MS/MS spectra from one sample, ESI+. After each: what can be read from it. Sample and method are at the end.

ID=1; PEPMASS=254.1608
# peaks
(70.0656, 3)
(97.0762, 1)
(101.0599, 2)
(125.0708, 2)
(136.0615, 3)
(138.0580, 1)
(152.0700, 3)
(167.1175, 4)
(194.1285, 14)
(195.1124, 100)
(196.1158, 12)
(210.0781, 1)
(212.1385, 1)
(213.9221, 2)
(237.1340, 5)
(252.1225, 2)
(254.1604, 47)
No annotation. Observed at 5.1 min.

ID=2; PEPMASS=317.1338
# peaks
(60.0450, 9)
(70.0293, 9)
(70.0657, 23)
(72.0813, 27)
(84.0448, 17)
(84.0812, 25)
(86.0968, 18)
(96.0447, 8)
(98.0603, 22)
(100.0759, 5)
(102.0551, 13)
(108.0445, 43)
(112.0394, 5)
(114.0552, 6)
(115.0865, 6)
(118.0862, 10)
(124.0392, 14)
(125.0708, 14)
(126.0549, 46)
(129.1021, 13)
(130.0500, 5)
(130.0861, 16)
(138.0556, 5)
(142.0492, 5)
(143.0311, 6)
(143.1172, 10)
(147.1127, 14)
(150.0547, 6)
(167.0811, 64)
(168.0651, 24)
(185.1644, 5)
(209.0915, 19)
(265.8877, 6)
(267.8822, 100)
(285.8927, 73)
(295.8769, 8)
Small ions: 147.1127 C6H15N2O2+, 138.0556 C7H8NO2+, 130.0500 C5H8NO3+, 118.0862 C5H12NO2+, 115.0865 C5H11N2O+, 114.0552 C5H8NO2+, 112.0394 C5H6NO2+, 108.0445 C6H6NO+, 102.0551 C4H8NO2+, 100.0759 C5H10NO+, 98.0603 C5H8NO+, 96.0447 C5H6NO+, 86.0968 C5H12N+, 84.0812 C5H10N+, 84.0448 C4H6NO+, 72.0813 C4H10N+, 70.0657 C4H8N+, 70.0293 C3H4NO+, 60.0450 C2H6NO+. Observed at 5.1 min.

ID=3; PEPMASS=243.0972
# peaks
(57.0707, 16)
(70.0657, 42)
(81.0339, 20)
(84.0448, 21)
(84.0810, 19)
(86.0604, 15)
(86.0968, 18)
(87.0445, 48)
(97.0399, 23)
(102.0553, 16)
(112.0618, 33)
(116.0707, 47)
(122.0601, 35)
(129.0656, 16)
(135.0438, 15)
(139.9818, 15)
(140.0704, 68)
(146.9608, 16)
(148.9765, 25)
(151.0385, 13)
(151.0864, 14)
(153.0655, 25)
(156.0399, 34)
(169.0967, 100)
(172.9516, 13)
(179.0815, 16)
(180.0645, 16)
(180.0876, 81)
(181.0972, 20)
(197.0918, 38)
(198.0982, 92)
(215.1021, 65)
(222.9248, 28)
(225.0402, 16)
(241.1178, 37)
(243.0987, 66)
Small ions: 129.0656 C5H9N2O2+, 122.0601 C7H8NO+, 116.0707 C5H10NO2+, 102.0553 C4H8NO2+, 97.0399 C4H5N2O+, 87.0445 C4H7O2+, 86.0968 C5H12N+, 86.0604 C4H8NO+, 84.0810 C5H10N+, 84.0448 C4H6NO+, 81.0339 C5H5O+, 70.0657 C4H8N+, 57.0707 C4H9+. Observed at 5.1 min.

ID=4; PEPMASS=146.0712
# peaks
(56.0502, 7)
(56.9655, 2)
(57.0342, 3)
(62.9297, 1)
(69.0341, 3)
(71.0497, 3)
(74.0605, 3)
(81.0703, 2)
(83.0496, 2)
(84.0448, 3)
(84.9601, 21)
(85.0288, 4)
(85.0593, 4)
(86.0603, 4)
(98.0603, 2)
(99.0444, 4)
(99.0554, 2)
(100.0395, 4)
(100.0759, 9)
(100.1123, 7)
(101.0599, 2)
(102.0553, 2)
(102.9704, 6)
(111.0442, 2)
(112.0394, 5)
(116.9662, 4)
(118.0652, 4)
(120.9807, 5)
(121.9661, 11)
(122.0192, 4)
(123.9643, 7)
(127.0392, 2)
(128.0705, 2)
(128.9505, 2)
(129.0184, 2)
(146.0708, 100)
Small ions: 118.0652 C8H8N+, 83.0496 C5H7O+, 81.0703 C6H9+, 71.0497 C4H7O+, 69.0341 C4H5O+, 56.0502 C3H6N+. Observed at 5.1 min.

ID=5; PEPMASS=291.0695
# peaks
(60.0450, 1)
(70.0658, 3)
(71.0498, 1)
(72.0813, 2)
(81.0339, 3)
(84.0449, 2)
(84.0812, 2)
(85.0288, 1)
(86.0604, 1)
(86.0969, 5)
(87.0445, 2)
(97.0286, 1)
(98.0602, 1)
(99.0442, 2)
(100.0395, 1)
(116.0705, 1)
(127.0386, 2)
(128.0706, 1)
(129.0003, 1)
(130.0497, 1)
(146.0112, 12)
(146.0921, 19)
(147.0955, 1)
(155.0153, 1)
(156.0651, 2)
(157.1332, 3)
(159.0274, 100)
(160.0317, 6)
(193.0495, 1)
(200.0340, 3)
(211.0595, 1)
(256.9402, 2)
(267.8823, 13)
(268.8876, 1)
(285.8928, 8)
Small ions: 86.0969 C5H12N+. Observed at 5.1 min.

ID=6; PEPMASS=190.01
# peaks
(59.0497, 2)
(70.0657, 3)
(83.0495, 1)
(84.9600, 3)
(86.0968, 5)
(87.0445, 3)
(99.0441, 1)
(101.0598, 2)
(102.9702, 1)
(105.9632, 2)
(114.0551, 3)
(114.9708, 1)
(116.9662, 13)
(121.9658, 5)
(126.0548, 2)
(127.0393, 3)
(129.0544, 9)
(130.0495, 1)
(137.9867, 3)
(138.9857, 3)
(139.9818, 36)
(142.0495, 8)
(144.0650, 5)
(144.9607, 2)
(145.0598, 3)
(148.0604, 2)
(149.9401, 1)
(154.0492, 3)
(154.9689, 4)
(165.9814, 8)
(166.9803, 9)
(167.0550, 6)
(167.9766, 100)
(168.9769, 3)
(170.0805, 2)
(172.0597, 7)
Unknown. Observed at 5.1 min.

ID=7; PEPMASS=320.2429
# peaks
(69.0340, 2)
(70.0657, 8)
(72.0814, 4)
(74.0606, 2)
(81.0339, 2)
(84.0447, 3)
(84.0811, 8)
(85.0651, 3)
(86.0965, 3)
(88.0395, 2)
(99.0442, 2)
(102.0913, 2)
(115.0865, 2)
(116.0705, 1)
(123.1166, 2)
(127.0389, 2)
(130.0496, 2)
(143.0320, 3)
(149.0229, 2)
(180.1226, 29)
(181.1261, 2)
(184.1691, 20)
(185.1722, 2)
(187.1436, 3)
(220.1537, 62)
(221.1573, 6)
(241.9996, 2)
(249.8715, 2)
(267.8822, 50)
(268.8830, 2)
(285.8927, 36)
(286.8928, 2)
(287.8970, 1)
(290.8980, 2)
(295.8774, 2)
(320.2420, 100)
Small ions: 86.0965 C5H12N+, 84.0811 C5H10N+, 72.0814 C4H10N+, 70.0657 C4H8N+. Observed at 5.2 min.

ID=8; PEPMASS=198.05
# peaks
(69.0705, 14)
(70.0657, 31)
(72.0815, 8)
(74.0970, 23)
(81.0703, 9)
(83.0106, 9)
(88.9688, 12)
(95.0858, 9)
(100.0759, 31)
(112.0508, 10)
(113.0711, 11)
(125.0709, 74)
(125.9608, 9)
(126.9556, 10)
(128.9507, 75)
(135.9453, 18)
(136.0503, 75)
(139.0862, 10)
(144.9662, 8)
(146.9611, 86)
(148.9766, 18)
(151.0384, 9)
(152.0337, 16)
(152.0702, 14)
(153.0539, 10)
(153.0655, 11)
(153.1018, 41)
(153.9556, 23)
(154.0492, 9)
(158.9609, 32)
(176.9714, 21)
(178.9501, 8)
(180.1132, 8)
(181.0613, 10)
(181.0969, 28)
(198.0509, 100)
Small ions: 136.0503 C6H6N3O+, 112.0508 C4H6N3O+. Observed at 5.2 min.

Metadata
Organism or sample type: Nostoc punctiforme
Acquired on: Q Exactive
Preparation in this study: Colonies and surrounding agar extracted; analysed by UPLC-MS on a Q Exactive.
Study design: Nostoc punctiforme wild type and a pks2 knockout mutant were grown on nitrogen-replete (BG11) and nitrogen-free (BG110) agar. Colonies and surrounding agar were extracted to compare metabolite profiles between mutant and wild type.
Strain: ATCC 29133 (PCC 73102)
Extract: colony and surrounding agar
Genotype: wild type
Medium: BG110 agar (no nitrogen)
Study: Nostoc punctiforme ATCC 29133
Accession: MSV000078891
